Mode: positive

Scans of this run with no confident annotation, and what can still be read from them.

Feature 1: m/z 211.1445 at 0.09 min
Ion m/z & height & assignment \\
211.1445 & 1.00 & C11H19N2O2+ precursor \\
195.1231 & 0.52 &  \\
195.1024 & 0.11 &  \\
195.0771 & 0.26 &  \\
151.0969 & 0.10 &  \\
133.0863 & 0.35 &  \\
123.0806 & 0.12 & C8H11O+ \\
109.0651 & 0.16 & C7H9O+ \\
107.0857 & 0.12 & C8H11+ \\
89.0598 & 0.61 &  \\
88.0758 & 0.50 & C4H10NO+ \\
86.0966 & 0.28 & C5H12N+ \\
80.9481 & 0.12 &  \\
70.0655 & 0.32 & C4H8N+ \\
Best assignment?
C11H19N2O2+; most likely C11H18N2O2 as [M+H]+. No structure assigned.

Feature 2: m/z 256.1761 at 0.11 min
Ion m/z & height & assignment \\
240.1521 & 0.11 &  \\
239.1491 & 0.80 & C10H23O6+ \\
239.1290 & 0.08 &  \\
181.0860 & 0.09 &  \\
179.1070 & 0.08 &  \\
177.1127 & 0.12 & C8H17O4+ \\
135.1171 & 0.09 &  \\
133.0863 & 0.65 & C6H13O3+ \\
123.0806 & 0.10 & C8H11O+ \\
121.1016 & 0.09 & C9H13+ \\
109.1014 & 0.10 & C8H13+ \\
89.0598 & 1.00 & C4H9O2+ \\
81.0700 & 0.10 & C6H9+ \\
57.0704 & 0.08 & C4H9+ \\
Which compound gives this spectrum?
Tentatively pentaethylene glycol, OCCOCCOCCOCCOCCO (C10H22O6, [M+NH4]+).
Possible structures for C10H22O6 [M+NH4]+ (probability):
- pentaethylene glycol, OCCOCCOCCOCCOCCO (0.61)
- not listed (0.39)

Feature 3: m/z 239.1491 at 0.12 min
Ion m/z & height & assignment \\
239.1492 & 0.08 & C10H23O6+ precursor \\
205.1226 & 0.09 &  \\
195.1231 & 0.25 & C8H19O5+ \\
163.1119 & 0.13 &  \\
163.0754 & 0.07 &  \\
158.1541 & 0.13 &  \\
137.0602 & 0.07 & C8H9O2+ \\
133.0862 & 0.31 & C6H13O3+ \\
123.0808 & 0.28 & C8H11O+ \\
121.1014 & 0.08 & C9H13+ \\
101.0599 & 0.07 & C5H9O2+ \\
97.0650 & 0.08 & C6H9O+ \\
89.0598 & 1.00 & C4H9O2+ \\
81.0701 & 0.07 & C6H9+ \\
What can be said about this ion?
Tentatively pentaethylene glycol, OCCOCCOCCOCCOCCO or a related isomer (C10H22O6, [M+H]+).
Possible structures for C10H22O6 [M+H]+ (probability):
- pentaethylene glycol, OCCOCCOCCOCCOCCO (0.43)
- not listed (0.57)

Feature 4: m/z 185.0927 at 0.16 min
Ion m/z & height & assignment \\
185.0926 & 0.43 & C8H13N2O3+ precursor \\
169.0864 & 0.25 &  \\
167.0816 & 0.20 & C8H11N2O2+ \\
149.0714 & 0.26 & C8H9N2O+ \\
126.0554 & 0.16 & C6H8NO2+ \\
123.0807 & 0.30 &  \\
121.1016 & 0.16 &  \\
111.0807 & 0.17 & C7H11O+ \\
109.0650 & 1.00 & C7H9O+ \\
107.0857 & 0.14 &  \\
93.0700 & 0.25 & C7H9+ \\
84.9599 & 0.38 &  \\
81.0701 & 0.23 & C6H9+ \\
70.0655 & 0.24 & C4H8N+ \\
What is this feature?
C8H13N2O3+; most likely C8H12N2O3 as [M+H]+. No structure assigned.

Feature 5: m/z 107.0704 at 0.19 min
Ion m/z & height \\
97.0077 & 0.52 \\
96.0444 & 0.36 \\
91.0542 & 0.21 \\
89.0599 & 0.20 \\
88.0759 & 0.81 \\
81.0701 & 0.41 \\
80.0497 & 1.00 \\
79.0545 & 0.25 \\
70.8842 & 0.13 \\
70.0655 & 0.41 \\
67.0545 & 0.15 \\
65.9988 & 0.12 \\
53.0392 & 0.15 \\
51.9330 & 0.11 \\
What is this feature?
Losses from the precursor: H2O to 89.0599, 3 H2O to 53.0392. By mass alone: 89.0599 C4H9O2+, 70.0655 C4H8N+. Commonly read as 89.0599 (polyethylene glycol unit), 70.0655 (proline immonium), though other structures fit.

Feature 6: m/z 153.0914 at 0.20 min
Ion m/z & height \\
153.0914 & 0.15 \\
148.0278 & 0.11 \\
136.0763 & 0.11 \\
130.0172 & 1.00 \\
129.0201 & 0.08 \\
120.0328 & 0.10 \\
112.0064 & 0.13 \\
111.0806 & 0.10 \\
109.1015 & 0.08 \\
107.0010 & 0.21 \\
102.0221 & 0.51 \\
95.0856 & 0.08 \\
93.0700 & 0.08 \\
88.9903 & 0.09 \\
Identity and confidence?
Ion formula probably C9H13O2+. This spectrum alone may not be enough to confirm it. Some main peaks are unassigned, so the spectrum may be mixed.

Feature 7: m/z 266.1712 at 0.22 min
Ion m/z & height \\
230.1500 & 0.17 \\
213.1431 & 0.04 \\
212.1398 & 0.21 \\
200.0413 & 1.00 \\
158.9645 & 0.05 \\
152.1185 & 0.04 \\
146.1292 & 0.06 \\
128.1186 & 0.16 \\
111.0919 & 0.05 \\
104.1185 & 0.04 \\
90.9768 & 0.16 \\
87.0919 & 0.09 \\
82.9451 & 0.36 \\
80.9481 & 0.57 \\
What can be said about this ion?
Losses from the precursor: 2 H2O to 230.1500, 3 H2O to 212.1398. By mass alone: 146.1292 C6H16N3O+, 128.1186 C6H14N3+, 87.0919 C4H11N2+.

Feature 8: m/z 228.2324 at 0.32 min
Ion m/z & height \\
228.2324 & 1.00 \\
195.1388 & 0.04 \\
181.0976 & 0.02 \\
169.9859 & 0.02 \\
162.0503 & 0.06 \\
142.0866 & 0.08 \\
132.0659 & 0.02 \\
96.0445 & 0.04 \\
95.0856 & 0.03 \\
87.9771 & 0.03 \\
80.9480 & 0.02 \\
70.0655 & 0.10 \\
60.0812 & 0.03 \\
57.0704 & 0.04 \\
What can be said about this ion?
Ion formula probably C14H30NO+.

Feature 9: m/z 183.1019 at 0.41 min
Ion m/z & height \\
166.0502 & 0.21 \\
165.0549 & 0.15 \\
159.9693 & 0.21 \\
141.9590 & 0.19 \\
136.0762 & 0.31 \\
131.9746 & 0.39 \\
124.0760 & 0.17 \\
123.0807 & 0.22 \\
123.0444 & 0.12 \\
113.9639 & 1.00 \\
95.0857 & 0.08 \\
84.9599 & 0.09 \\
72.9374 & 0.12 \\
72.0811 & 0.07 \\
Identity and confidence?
Composition C10H15O3+; not identified further. Some main peaks are unassigned, so the spectrum may be mixed.

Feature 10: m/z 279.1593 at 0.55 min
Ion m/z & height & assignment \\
219.0571 & 0.07 &  \\
150.0588 & 0.09 &  \\
150.0269 & 0.09 &  \\
149.0236 & 1.00 & C8H5O3+ \\
133.0322 & 0.07 &  \\
104.0530 & 0.07 &  \\
84.0444 & 0.02 &  \\
80.9482 & 0.02 &  \\
57.0704 & 0.16 & C4H9+ \\
56.0500 & 0.03 &  \\
Which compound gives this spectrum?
C16H23O4+; most likely C16H22O4 as [M+H]+. No structure assigned.
Possible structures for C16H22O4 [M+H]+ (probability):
- Dibutyl phthalate, CCCCOC(=O)c1ccccc1C(=O)OCCCC (0.30)
- O=C1CCC2(CC1)OOC1(O2)C2CC3CC(C2)CC1C3 (0.23)
- Diisobutyl phthalate, CC(C)COC(=O)c1ccccc1C(=O)OCC(C)C (0.07)
- not listed (0.40)

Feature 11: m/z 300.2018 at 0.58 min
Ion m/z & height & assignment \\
284.1791 & 0.09 &  \\
283.1754 & 0.48 & C12H27O7+ \\
256.2642 & 0.06 &  \\
177.1126 & 0.11 &  \\
159.0653 & 0.05 & C7H11O4+ \\
133.0863 & 0.49 & C6H13O3+ (piece *CCOCCOCCO) \\
123.0807 & 0.05 & C8H11O+ \\
109.1014 & 0.05 & C8H13+ \\
101.0600 & 0.06 & C5H9O2+ \\
95.0855 & 0.05 & C7H11+ \\
90.0632 & 0.07 &  \\
89.0598 & 1.00 & C4H9O2+ (piece *CCOCCO) \\
74.0968 & 0.11 &  \\
69.0703 & 0.05 & C5H9+ \\
What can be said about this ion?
Likely Hexaethylene glycol, OCCOCCOCCOCCOCCOCCO (C12H26O7, [M+NH4]+). Likely class: Organooxygen compounds.
Possible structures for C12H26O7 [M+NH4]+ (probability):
- Hexaethylene glycol, OCCOCCOCCOCCOCCOCCO (0.88)
- not listed (0.12)

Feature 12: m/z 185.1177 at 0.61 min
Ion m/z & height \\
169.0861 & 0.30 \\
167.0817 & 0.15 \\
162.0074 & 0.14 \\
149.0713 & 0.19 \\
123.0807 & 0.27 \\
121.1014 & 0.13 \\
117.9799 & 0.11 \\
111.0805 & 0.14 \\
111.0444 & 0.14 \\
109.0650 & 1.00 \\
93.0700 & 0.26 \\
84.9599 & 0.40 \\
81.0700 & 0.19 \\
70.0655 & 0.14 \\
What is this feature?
Losses from the precursor: CH2O2 + H2O to 121.1014. By mass alone: 123.0807 C8H11O+, 121.1014 C9H13+, 111.0805 C7H11O+, 111.0444 C6H7O2+, 109.0650 C7H9O+, 93.0700 C7H9+, 81.0700 C6H9+.

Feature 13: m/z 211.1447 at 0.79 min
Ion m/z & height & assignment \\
211.1446 & 1.00 & C11H19N2O2+ precursor \\
195.1230 & 0.41 &  \\
195.0773 & 0.18 &  \\
185.1038 & 0.26 &  \\
183.1496 & 0.13 & C10H19N2O+ \\
151.1120 & 0.16 & C10H15O+ \\
133.0863 & 0.17 &  \\
109.0650 & 0.14 & C7H9O+ \\
107.0857 & 0.12 & C8H11+ \\
89.0598 & 0.53 &  \\
88.0758 & 0.32 & C4H10NO+ \\
86.0965 & 0.30 & C5H12N+ \\
80.9480 & 0.11 &  \\
70.0655 & 0.39 & C4H8N+ \\
Identity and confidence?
C11H19N2O2+; most likely C11H18N2O2 as [M+H]+. No structure assigned.

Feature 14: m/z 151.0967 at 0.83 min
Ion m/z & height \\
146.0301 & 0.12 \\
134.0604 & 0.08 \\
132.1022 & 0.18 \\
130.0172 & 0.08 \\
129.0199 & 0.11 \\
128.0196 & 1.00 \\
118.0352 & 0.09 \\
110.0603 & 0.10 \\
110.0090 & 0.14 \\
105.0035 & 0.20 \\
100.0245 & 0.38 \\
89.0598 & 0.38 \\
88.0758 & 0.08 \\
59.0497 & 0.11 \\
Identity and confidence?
Composition C6H15O4+; not identified further. Some main peaks are unassigned, so the spectrum may be mixed.

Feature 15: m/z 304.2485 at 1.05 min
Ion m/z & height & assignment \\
226.2354 & 0.03 &  \\
225.8726 & 0.03 &  \\
199.1700 & 0.14 & C12H23O2+ \\
193.8761 & 0.03 &  \\
127.0759 & 0.03 &  \\
112.1203 & 0.07 &  \\
111.1171 & 1.00 & C8H15+ \\
91.8906 & 0.03 &  \\
90.9768 & 0.11 &  \\
84.8668 & 0.02 &  \\
81.9109 & 0.04 &  \\
76.0840 & 0.02 &  \\
69.0703 & 0.41 & C5H9+ \\
68.0286 & 0.02 &  \\
What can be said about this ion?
Ion formula probably C16H34NO4+. This spectrum alone may not be enough to confirm it.
Possible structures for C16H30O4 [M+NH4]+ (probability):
- 2,2,4-Trimethyl-1,3-pentadienol diisobutyrate, CC(C)C(=O)OCC(C)(C)C(OC(=O)C(C)C)C(C)C (0.47)
- (3-butanoyloxy-2,2,4-trimethylpentyl) butanoate, CCCC(=O)OCC(C)(C)C(OC(=O)CCC)C(C)C (0.05)
- not listed (0.48)

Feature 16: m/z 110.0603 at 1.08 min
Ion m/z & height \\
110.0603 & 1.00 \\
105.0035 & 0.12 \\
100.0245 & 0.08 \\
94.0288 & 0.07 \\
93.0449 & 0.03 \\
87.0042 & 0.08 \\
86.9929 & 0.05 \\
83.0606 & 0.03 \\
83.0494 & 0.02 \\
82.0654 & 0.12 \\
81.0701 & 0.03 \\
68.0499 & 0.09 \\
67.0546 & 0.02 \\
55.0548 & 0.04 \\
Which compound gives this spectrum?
Ion formula probably C6H8NO+. This spectrum alone may not be enough to confirm it.

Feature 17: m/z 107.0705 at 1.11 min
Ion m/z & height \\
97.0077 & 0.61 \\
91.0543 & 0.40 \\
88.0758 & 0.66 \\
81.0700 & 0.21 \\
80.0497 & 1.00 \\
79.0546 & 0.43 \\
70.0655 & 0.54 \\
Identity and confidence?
By mass alone: 70.0655 C4H8N+. Commonly read as 70.0655 (proline immonium), though other structures fit.

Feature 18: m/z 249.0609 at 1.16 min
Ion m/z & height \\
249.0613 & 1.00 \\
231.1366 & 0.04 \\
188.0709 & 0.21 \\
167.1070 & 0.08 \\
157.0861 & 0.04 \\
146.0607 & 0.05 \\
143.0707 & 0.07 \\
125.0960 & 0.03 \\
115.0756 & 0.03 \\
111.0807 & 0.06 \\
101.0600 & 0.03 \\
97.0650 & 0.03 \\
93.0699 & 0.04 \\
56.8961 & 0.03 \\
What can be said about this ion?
By mass alone: 143.0707 C7H11O3+, 115.0756 C6H11O2+, 101.0600 C5H9O2+.

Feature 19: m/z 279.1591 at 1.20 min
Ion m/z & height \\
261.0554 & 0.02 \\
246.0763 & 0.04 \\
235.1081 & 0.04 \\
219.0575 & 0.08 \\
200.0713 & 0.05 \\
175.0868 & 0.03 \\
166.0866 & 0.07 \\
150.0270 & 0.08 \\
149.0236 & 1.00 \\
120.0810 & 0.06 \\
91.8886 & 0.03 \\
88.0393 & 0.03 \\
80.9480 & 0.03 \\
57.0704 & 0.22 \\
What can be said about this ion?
By mass alone: 120.0810 C8H10N+, 57.0704 C4H9+. Ranked ion formulas (unconfirmed): C16H23O4+ (score 0.28, explains 31%).

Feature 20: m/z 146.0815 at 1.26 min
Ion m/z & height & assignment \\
146.0814 & 0.17 & C6H12NO3+ precursor \\
130.0501 & 0.18 & C5H8NO3+ \\
128.0709 & 0.24 & C6H10NO2+ \\
123.9648 & 0.11 &  \\
118.0654 & 0.33 &  \\
101.0600 & 0.16 & C5H9O2+ \\
100.1122 & 1.00 &  \\
100.0758 & 0.52 & C5H10NO+ \\
86.0603 & 0.15 & C4H8NO+ \\
84.0809 & 0.22 & C5H10N+ \\
84.0446 & 0.25 & C4H6NO+ \\
81.0701 & 0.15 &  \\
72.0447 & 0.11 & C3H6NO+ \\
55.0548 & 0.12 & C4H7+ \\
Annotation?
Composition C6H12NO3+; not identified further. May be an in-source fragment.

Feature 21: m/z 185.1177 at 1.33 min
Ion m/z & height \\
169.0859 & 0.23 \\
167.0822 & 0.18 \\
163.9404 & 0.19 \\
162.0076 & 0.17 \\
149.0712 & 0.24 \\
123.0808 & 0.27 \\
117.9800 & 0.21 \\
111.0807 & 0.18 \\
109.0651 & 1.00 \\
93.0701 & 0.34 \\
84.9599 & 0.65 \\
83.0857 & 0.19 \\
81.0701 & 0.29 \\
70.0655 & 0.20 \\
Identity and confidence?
By mass alone: 123.0808 C8H11O+, 111.0807 C7H11O+, 109.0651 C7H9O+, 93.0701 C7H9+, 83.0857 C6H11+, 81.0701 C6H9+.

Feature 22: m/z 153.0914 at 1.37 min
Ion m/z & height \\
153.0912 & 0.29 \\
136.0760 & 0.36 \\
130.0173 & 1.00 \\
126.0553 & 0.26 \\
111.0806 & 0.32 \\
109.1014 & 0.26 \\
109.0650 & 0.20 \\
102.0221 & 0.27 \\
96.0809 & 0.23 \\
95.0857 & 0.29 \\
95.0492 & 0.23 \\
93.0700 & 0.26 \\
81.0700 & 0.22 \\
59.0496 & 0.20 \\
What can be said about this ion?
Losses from the precursor: C2H2O to 111.0806, CO2 to 109.1014, C2H4O2 to 93.0700. By mass alone: 111.0806 C7H11O+, 109.1014 C8H13+, 109.0650 C7H9O+, 96.0809 C6H10N+, 95.0857 C7H11+, 95.0492 C6H7O+, 93.0700 C7H9+, 81.0700 C6H9+, 59.0496 C3H7O+.

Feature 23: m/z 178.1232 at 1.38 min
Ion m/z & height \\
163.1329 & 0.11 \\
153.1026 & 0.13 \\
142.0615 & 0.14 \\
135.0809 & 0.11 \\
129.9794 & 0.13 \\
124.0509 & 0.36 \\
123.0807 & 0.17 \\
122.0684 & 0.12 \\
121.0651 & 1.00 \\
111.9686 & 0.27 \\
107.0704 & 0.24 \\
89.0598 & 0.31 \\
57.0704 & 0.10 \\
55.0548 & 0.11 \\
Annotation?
Ion formula probably C11H16NO+. Some main peaks are unassigned, so the spectrum may be mixed.

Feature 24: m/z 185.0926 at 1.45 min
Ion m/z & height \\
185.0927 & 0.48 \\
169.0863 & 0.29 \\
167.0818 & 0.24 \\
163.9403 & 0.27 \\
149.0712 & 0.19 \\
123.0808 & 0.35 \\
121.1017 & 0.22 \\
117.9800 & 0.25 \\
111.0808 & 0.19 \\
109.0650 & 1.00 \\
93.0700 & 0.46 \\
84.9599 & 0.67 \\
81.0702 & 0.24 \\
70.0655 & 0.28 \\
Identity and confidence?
C8H13N2O3+; most likely C8H12N2O3 as [M+H]+. No structure assigned.

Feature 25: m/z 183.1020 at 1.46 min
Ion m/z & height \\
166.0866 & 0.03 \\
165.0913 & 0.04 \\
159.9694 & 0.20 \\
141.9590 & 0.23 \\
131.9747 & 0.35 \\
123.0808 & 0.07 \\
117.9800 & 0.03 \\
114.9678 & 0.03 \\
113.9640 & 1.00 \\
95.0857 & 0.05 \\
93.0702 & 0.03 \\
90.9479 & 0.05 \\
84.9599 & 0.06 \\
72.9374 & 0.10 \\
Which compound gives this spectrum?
Likely inorganic or metal-containing ion.

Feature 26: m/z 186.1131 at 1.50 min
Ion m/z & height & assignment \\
169.0860 & 0.19 & C9H13O3+ \\
163.9405 & 0.27 &  \\
151.0757 & 0.13 & C9H11O2+ \\
128.9512 & 0.17 &  \\
125.0965 & 0.14 & C8H13O+ \\
123.9458 & 0.13 &  \\
123.1172 & 0.14 &  \\
123.0808 & 0.34 & C8H11O+ \\
111.0807 & 0.20 & C7H11O+ \\
111.0443 & 0.12 & C6H7O2+ \\
109.0651 & 1.00 & C7H9O+ \\
93.0700 & 0.17 & C7H9+ \\
81.0701 & 0.26 & C6H9+ \\
55.9349 & 0.14 &  \\
What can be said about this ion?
Ion formula probably C9H16NO3+.

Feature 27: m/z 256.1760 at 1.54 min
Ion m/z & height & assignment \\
240.1519 & 0.06 &  \\
239.1491 & 0.67 & C10H23O6+ \\
239.1286 & 0.07 &  \\
179.1072 & 0.08 &  \\
177.1124 & 0.13 & C8H17O4+ (piece *CCOCCOCCOCCO) \\
137.0965 & 0.17 & C9H13O+ \\
134.0895 & 0.06 &  \\
133.1018 & 0.09 &  \\
133.0862 & 0.54 & C6H13O3+ (piece *CCOCCOCCO) \\
123.0808 & 0.09 & C8H11O+ \\
109.1013 & 0.06 & C8H13+ \\
89.0598 & 1.00 & C4H9O2+ (piece *CCOCCO) \\
74.0968 & 0.07 &  \\
69.0701 & 0.10 & C5H9+ \\
Annotation?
Likely pentaethylene glycol, OCCOCCOCCOCCOCCO (C10H22O6, [M+NH4]+).
Possible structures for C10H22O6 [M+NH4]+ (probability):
- pentaethylene glycol, OCCOCCOCCOCCOCCO (0.87)
- not listed (0.13)

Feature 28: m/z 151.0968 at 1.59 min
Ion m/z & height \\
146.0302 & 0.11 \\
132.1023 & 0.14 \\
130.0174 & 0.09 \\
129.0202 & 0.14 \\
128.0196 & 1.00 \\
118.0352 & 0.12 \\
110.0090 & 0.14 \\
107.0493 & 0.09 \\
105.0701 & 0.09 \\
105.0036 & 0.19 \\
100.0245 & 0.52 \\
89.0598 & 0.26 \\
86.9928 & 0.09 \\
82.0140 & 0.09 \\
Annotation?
Composition C6H15O4+; not identified further. Some main peaks are unassigned, so the spectrum may be mixed.

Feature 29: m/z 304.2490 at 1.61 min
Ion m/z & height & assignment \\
205.0594 & 0.04 &  \\
199.1699 & 0.15 & C12H23O2+ \\
178.8570 & 0.04 &  \\
161.0639 & 0.04 &  \\
132.1752 & 0.04 &  \\
113.0602 & 0.04 &  \\
112.1205 & 0.05 &  \\
111.1171 & 1.00 & C8H15+ \\
109.0651 & 0.04 & C7H9O+ \\
102.9680 & 0.03 &  \\
90.9768 & 0.14 &  \\
70.0736 & 0.04 &  \\
69.0703 & 0.35 & C5H9+ \\
Annotation?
Likely 2,2,4-Trimethyl-1,3-pentadienol diisobutyrate, CC(C)C(=O)OCC(C)(C)C(OC(=O)C(C)C)C(C)C (C16H30O4, [M+NH4]+). Likely class: Carboxylic acids and derivatives.
Possible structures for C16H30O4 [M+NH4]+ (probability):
- 2,2,4-Trimethyl-1,3-pentadienol diisobutyrate, CC(C)C(=O)OCC(C)(C)C(OC(=O)C(C)C)C(C)C (0.85)
- (3-butanoyloxy-2,2,4-trimethylpentyl) butanoate, CCCC(=O)OCC(C)(C)C(OC(=O)CCC)C(C)C (0.04)
- not listed (0.11)
